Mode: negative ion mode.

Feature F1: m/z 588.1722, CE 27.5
strong (>30%): 383.1134 [C21H19O7-] 285.0399
medium (5-30%): 545.1675 [C27H29O12-] 448.1023 [C21H20O11-•] 286.0481 [C15H10O6-•] 257.0435 242.0589 241.0503 [C14H9O4-] 215.0349 [C12H7O4-] 201.0187 199.0404 [C12H7O3-] 191.0562 [C7H11O6-] 174.0316 164.0119 151.0037 136.0166 135.0451 [C8H7O2-] 134.0373 [C8H6O2-•] 107.0137 61.9883 59.0136 [C2H3O2-]
weak (<5%): 287.0580
-> Ion formula probably C28H30NO13-. (p = 0.81).

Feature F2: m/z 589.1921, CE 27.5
strong (>30%): 589.1925 [C29H33O13- precursor] 161.0245 [C9H5O3-] 135.0453 [C8H7O2-] 133.0296 [C8H5O2-]
medium (5-30%): 179.0350 [C9H7O4-] 59.0138 [C2H3O2-]
weak (<5%): 455.1205 293.0884 191.0566 162.0277 134.0383 133.0658 132.0218 125.0244 113.0245 101.0242 99.0088 97.0296 89.0245 85.0295 71.0138 [C3H3O2-] 61.9883
-> Likely formula C29H34O13 ([M-H]-, ion C29H33O13-). (p = 0.84).

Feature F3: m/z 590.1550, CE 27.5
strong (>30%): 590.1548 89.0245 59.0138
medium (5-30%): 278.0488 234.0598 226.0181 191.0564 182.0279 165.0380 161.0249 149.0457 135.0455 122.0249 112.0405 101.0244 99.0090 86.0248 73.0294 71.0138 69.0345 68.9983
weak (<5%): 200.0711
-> Ranked ion formulas (unconfirmed): C24H32NO14S- 0.16. Fragments with one fitting formula: 149.0457 C5H9O5-, 112.0405 C5H6NO2-, 101.0244 C4H5O3-, 99.0090 C4H3O3-, 89.0245 C3H5O3-, 86.0248 C3H4NO2-, 73.0294 C3H5O2-, 71.0138 C3H3O2-, 69.0345 C4H5O-, 59.0138 C2H3O2-.

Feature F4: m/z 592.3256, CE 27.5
strong (>30%): 518.2886 [C25H45NO8P-] 293.2123 [C18H29O3-]
medium (5-30%): 519.2917 275.2015 [C18H27O2-] 269.0456 [C15H9O5-] 242.0799 [C7H17NO6P-] 223.1340 [C13H19O3-] 195.1390 [C12H19O2-] 152.9960 [C3H6O5P-] 78.9590 [O3P-] 59.0138 [C2H3O2-]
weak (<5%): 592.3259 [C28H51NO10P- precursor] 447.2147 294.2158 285.0403 256.1318 224.0695 211.1348 196.1472 179.1438 168.0429 [C4H11NO4P-] 61.9882
-> Tentatively the lipid LPC 18:3;O (C26H48NO8P, [M+CH3COO]-). (p = 0.73).

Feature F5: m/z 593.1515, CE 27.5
strong (>30%): 299.0560 [C16H11O6-] 284.0326 [C15H8O6-•]
medium (5-30%): 593.1555 [C27H29O15- precursor] 89.0244 [C3H5O3-] 88.9881 [C2HO4-]
weak (<5%): 431.1921 300.0590 285.0366 269.0456 256.0381 251.1291 207.1385 191.0561 161.0241 151.0033 135.0451 101.0244 99.0450 85.0043 84.9513 60.9930 [CHO3-] 59.0138
-> Likely 3'-Methoxyapiin, COc1cc(-c2cc(=O)c3c(O)cc(OC4OC(CO)C(O)C(O)C4OC4OCC(O)(CO)C4O)cc3o2)ccc1O or a close isomer (C27H30O15, [M-H]-). (p = 0.73).

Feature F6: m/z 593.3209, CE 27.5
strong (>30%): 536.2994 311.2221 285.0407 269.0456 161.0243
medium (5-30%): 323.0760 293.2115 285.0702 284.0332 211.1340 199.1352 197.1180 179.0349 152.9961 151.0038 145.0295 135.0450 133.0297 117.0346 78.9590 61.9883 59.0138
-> Fragments with one fitting formula: 59.0138 C2H3O2-.

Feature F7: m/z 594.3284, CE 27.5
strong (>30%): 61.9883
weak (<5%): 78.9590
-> Ion formula probably C31H48NO10-. (p = 0.59).

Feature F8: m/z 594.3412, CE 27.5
strong (>30%): 520.3043 [C25H47NO8P-] 295.2277 [C18H31O3-]
medium (5-30%): 277.2173 [C18H29O2-] 195.1391 [C12H19O2-] 78.9591 [O3P-] 59.0138 [C2H3O2-]
weak (<5%): 521.3079 449.2306 296.2315 270.0484 269.0451 242.0791 224.0694 179.1441 168.0433 152.9958 113.0975 61.9883
-> Tentatively the lipid LPC 18:2;O (C26H50NO8P, [M+CH3COO]-). (p = 0.86).

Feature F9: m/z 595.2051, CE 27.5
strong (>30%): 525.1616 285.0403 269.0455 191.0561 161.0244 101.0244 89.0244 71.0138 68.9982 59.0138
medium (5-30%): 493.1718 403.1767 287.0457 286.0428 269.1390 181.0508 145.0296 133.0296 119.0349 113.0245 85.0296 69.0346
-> Ranked ion formulas (unconfirmed): C28H35O14- 0.42. Fragments with one fitting formula: 113.0245 C5H5O3-, 101.0244 C4H5O3-, 89.0244 C3H5O3-, 85.0296 C4H5O2-, 71.0138 C3H3O2-, 69.0346 C4H5O-, 59.0138 C2H3O2-.

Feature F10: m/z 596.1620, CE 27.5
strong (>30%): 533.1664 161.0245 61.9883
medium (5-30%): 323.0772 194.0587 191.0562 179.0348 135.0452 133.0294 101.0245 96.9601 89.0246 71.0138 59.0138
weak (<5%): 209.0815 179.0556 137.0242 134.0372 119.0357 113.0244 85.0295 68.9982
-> Fragments with one fitting formula: 101.0245 C4H5O3-, 89.0246 C3H5O3-, 71.0138 C3H3O2-, 59.0138 C2H3O2-.

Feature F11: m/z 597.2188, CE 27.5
strong (>30%): 209.0818 [C11H13O4-] 194.0583 [C10H10O4-•] 179.0350 [C9H7O4-] 101.0245 [C4H5O3-] 89.0245 [C3H5O3-] 71.0138 [C3H3O2-] 59.0138 [C2H3O2-]
medium (5-30%): 537.2506 209.0471 207.0663 [C11H11O4-] 192.0430 [C10H8O4-•] 179.0559 [C6H11O6-] 177.0192 [C9H5O4-] 176.0479 161.0451 [C6H9O5-] 161.0246 [C9H5O3-] 149.0246 [C8H5O3-] 121.0295 [C7H5O2-] 119.0351 [C4H7O4-] 113.0246 [C5H5O3-] 85.0294 [C4H5O2-] 73.0295 [C3H5O2-]
-> [M-H]- of C28H38O14; a weak lead is COc1cc(C(O)C(CO)Oc2c(OC)cc(C=CCOC3OC(CO)C(O)C(O)C3O)cc2OC)cc(OC)c1O or something close to it. (p = 0.51).

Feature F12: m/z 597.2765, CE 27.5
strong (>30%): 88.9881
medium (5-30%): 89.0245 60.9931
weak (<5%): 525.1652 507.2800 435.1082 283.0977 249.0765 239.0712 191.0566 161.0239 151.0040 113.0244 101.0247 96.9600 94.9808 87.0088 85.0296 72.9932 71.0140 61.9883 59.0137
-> Ranked ion formulas (unconfirmed): C39H37N2O4- 0.40. Fragments with one fitting formula: 89.0245 C3H5O3-.

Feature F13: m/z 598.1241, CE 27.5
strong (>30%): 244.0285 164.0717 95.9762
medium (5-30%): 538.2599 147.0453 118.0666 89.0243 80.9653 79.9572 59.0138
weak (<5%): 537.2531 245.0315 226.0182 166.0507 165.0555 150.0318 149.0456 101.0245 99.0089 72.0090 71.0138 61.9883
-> Ranked ion formulas (unconfirmed): C25H28NO14S- 0.14. Fragments with one fitting formula: 118.0666 C8H8N-, 89.0243 C3H5O3-, 59.0138 C2H3O2-.

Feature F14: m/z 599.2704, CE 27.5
strong (>30%): 211.1340 [C12H19O3-]
medium (5-30%): 183.1391 [C11H19O2-]
weak (<5%): 581.2593 401.1238 383.1121 212.1376 193.1231 101.0245 89.0246 71.0138 61.9883 59.0138
-> Ion formula probably C29H43O13-. (p = 0.78).

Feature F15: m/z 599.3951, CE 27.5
strong (>30%): 309.2070 [C18H29O4-] 289.1810 [C18H25O3-]
medium (5-30%): 599.3979 [C36H55O7- precursor] 307.1914 [C18H27O4-] 291.1960 116.9284
weak (<5%): 581.3830 563.3681 455.1935 377.8020 310.2111 205.0201 181.1231 [C11H17O2-] 163.1114 149.8294 123.9253 123.0816 111.0816 111.0453 71.0500 59.0137
-> Ion formula probably C36H55O7-. (p = 0.81).

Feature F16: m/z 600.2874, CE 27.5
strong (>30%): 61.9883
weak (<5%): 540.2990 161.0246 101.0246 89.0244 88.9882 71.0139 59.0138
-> Ranked ion formulas (unconfirmed): C25H46NO15- 0.82; C28H47N3O7PS- 0.13.

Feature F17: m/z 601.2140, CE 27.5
strong (>30%): 97.0295 [C5H5O2-]
medium (5-30%): 243.0876 [C11H15O6-] 167.0713 [C9H11O3-] 165.0555 [C9H9O3-] 161.0242 [C9H5O3-] 123.0452 [C7H7O2-] 69.0345 [C4H5O-] 59.0137 [C2H3O2-]
weak (<5%): 439.1243 317.1022 195.0663 179.0351 153.0193 150.0321 149.0610 135.0454 133.0297 121.0291 105.0345 101.0246 95.0505 89.0245
-> Likely formula C27H38O15 ([M-H]-, ion C27H37O15-). (p = 0.72).
Ranked candidates for C27H38O15 [M-H]-: 15% C=CC1C(OC2OC(CO)C(O)C(O)C2O)OC=C(C(=O)OC2CC3C(C(=O)OC)C(=O)OCC3C2C)C1CC(O)O; 85% not listed

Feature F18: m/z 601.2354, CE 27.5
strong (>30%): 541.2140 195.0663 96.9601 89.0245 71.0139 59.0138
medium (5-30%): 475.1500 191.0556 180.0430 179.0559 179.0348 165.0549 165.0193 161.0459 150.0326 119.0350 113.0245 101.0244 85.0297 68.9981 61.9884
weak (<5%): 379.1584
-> Mass differences fit C2H4O2 to 541.2140. Fragments with one fitting formula: 165.0193 C8H5O4-, 161.0459 C6H9O5-, 119.0350 C4H7O4-, 113.0245 C5H5O3-, 101.0244 C4H5O3-, 89.0245 C3H5O3-, 85.0297 C4H5O2-, 71.0139 C3H3O2-, 59.0138 C2H3O2-.

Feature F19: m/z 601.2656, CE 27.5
strong (>30%): 373.1293 [C20H21O7-] 329.1392 [C19H21O5-]
medium (5-30%): 299.1280 285.0393 284.1047 284.0323 283.0984 [C17H15O4-] 270.0489 269.0455 [C15H9O5-] 209.1179 [C12H17O3-] 178.0635 175.0768 [C11H11O2-] 161.0611 [C10H9O2-] 161.0241 [C9H5O3-] 160.0531 [C10H8O2-•] 159.0452 [C10H7O2-] 150.0321 148.0532 147.0454 [C9H7O2-] 121.0297 [C7H5O2-] 109.0296 [C6H5O2-] 59.0138 [C2H3O2-]
-> Ion formula probably C32H41O11-. (p = 0.67).

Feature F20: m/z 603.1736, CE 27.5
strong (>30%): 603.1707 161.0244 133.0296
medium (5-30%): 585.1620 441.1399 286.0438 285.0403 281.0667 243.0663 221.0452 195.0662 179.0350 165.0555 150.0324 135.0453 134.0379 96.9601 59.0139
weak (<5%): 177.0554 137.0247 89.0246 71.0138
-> Ranked ion formulas (unconfirmed): C29H31O14- 0.87. Top candidate: [M-H]- of C29H32O14. If C29H31O14-: fragments: 585.1620 C29H29O13-, 441.1399 C20H25O11-, 285.0403 C15H9O6-, 281.0667 C13H13O7-, 243.0663 C14H11O4-, 221.0452 C11H9O5-, 195.0662 C10H11O4-, 179.0350 C9H7O4-, 165.0555 C9H9O3-, 161.0244 C9H5O3-, 137.0247 C7H5O3-, 135.0453 C8H7O2-, 133.0296 C8H5O2-, 89.0246 C3H5O3-, 71.0138 C3H3O2-, 59.0139 C2H3O2-.

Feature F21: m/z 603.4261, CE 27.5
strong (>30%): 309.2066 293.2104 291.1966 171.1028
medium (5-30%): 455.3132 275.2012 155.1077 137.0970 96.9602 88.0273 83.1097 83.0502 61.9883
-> Fragments with one fitting formula: 171.1028 C9H15O3-, 155.1077 C9H15O2-, 83.0502 C5H7O-.

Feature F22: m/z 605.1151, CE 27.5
strong (>30%): 353.0878 [C16H17O9-] 191.0561 [C7H11O6-] 179.0349 [C9H7O4-] 173.0455 [C7H9O5-] 135.0453 [C8H7O2-] 96.9601
medium (5-30%): 515.1192 [C25H23O12-] 431.1923 425.1803 251.1288 207.1390 161.0245 [C9H5O3-] 133.0296 [C8H5O2-] 101.0246 [C4H5O3-] 99.0452 [C5H7O2-] 93.0346 [C6H5O-] 89.0245 [C3H5O3-] 71.0139 [C3H3O2-] 59.0138 [C2H3O2-]
weak (<5%): 155.0352 [C7H7O4-] 111.0450 [C6H7O2-] 111.0088 [C5H3O3-]
-> Likely formula C27H26O16 ([M-H]-, ion C27H25O16-). (p = 0.74).
